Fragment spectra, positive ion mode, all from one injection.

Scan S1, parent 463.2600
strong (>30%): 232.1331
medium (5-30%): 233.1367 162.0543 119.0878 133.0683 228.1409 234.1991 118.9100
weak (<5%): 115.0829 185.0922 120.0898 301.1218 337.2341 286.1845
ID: C28H35N2O4+; most likely C14H17NO2 as [2M+H]+. No structure assigned. Another ion of the same compound would help confirm this. Confidence 0.74. It comes off at 282 s.
Assigned peaks: 162.0543: C9H8NO2+; 185.0922: C8H13N2O3+; 232.1331: C14H18NO2+; 301.1218: C21H17O2+

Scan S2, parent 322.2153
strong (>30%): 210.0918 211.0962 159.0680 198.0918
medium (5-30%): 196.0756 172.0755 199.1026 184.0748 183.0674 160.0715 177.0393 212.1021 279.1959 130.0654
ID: Ion formula probably C20H29NNaO+. Another ion of the same compound would help confirm this. Much of the strong signal is not assigned to this ion. It comes off at 424 s.

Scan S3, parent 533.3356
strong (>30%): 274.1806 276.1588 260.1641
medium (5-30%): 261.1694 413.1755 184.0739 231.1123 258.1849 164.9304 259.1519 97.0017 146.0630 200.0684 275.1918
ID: Formula candidates: C26H50N2O7P+ (score 0.24, explains 80%). It comes off at 356 s.

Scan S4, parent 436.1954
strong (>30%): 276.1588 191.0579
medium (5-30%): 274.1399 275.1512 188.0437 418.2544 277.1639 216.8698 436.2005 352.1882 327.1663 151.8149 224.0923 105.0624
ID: Mass differences fit C6H10O5 to 274.1399. It comes off at 302 s.

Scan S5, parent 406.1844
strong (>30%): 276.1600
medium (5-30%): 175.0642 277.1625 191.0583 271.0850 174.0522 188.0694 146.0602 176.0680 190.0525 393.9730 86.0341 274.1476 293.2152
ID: Ion formula probably C21H28NO7+. A better scan would help confirm this. Confidence 0.71. It comes off at 309 s.
Assigned peaks: 146.0602: C9H8NO+; 188.0694: C11H10NO2+; 276.1600: C16H22NO3+

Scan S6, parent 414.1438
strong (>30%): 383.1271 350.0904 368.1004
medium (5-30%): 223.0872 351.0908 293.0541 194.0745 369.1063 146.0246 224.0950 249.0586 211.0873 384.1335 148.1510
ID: Mass differences fit CH2O to 384.1335, C2H6O to 368.1004. It comes off at 264 s.

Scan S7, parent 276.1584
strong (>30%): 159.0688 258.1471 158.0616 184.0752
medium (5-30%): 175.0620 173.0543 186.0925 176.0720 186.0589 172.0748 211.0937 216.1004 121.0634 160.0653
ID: Mass differences fit H2O to 258.1471. It comes off at 243 s.

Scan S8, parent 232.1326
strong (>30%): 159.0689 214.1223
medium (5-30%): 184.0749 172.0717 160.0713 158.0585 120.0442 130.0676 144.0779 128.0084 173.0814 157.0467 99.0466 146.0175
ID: Ion formula probably C14H18NO2+. Much of the strong signal is not assigned to this ion. It comes off at 203 s.

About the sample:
Organism listed for the study: Homo sapiens
Instrument: maXis
Preparation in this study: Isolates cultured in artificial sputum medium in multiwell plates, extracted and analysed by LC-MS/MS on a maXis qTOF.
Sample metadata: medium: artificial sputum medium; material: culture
Title: CF Strains ASM Media
